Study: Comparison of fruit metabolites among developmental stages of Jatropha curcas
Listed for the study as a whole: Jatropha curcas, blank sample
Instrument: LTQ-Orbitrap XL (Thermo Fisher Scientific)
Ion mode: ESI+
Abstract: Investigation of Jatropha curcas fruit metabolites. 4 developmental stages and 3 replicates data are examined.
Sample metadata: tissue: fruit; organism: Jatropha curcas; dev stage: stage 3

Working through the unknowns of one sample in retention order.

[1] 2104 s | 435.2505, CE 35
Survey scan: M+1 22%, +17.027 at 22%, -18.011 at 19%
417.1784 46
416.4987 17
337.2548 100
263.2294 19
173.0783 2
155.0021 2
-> Tentative composition C21H40O7P+. This scan alone may not settle the call. Much of the strong signal is not assigned to this ion.

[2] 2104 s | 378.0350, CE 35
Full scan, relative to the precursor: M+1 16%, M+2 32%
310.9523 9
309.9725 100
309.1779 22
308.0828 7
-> Reads as inorganic or metal-containing ion. Confidence 0.65.

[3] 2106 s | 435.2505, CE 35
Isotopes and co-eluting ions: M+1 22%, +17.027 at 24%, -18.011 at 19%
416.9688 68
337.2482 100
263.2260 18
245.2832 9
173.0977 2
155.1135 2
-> Likely the lipid LPA 18:2 (C21H39O7P, [M+H]+). This scan alone may not settle the call. Confidence 0.71.
Peak formulas, by exact mass: 337.2482 C17H38O4P+ (C4H2O3 lost)

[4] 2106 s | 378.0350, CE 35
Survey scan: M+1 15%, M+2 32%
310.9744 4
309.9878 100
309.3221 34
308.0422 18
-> Reads as inorganic or metal-containing ion. This scan alone may not settle the call. Confidence 0.78.

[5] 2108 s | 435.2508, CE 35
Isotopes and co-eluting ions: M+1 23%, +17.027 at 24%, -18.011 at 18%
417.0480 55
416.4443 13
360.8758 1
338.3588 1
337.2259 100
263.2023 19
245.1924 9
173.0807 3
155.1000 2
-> Likely the lipid LPA 18:2 (C21H39O7P, [M+H]+). This scan alone may not settle the call. Confidence 0.71.
Peak formulas, by exact mass: 263.2023 C17H27O2+ (C4H13O5P lost)

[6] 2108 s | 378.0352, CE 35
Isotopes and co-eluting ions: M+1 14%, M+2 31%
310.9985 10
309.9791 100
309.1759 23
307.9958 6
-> Reads as inorganic or metal-containing ion. This scan alone may not settle the call. Confidence 0.78.

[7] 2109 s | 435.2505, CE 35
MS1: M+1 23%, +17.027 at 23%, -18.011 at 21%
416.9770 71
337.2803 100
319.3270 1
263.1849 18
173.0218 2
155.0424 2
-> Tentative composition C21H40O7P+. This scan alone may not settle the call. Much of the strong signal is not assigned to this ion.

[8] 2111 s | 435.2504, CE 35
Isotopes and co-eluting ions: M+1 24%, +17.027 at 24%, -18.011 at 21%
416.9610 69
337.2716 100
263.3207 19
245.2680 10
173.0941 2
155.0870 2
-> Likely the lipid LPA 18:2 (C21H39O7P, [M+H]+). This scan alone may not settle the call. Confidence 0.71.
Peak formulas, by exact mass: 337.2716 C21H37O3+ (H3PO4 lost)

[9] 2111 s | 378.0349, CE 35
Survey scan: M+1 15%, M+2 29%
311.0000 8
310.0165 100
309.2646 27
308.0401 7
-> Reads as inorganic or metal-containing ion. This scan alone may not settle the call. Confidence 0.78.

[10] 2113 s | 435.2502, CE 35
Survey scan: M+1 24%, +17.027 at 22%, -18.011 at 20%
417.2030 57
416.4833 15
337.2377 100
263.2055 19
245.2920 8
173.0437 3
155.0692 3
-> Likely the lipid LPA 18:2 (C21H39O7P, [M+H]+). This scan alone may not settle the call. Confidence 0.71.
Peak formulas, by exact mass: 337.2377 C20H33O4+ (CH7O3P lost)

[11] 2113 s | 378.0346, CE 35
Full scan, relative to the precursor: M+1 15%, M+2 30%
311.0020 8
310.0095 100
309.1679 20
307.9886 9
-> Reads as inorganic or metal-containing ion. This scan alone may not settle the call. Confidence 0.78.

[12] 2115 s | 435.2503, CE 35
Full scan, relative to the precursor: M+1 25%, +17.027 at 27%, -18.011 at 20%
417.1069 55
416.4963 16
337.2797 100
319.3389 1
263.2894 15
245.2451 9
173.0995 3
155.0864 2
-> Tentative composition C21H40O7P+. This scan alone may not settle the call. Much of the strong signal is not assigned to this ion.

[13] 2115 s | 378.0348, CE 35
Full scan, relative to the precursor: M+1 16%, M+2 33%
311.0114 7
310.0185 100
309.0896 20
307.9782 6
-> Reads as inorganic or metal-containing ion. This scan alone may not settle the call. Confidence 0.78.

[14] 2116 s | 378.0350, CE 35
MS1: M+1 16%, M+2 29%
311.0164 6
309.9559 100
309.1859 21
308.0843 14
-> Reads as inorganic or metal-containing ion. This scan alone may not settle the call. Confidence 0.78.

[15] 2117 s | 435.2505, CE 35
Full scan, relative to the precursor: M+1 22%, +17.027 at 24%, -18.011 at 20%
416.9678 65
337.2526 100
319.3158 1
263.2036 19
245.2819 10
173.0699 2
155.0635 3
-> Likely the lipid LPA 18:2 (C21H39O7P, [M+H]+). This scan alone may not settle the call. Confidence 0.71.
Peak formulas, by exact mass: 337.2526 C17H38O4P+ (C4H2O3 lost)
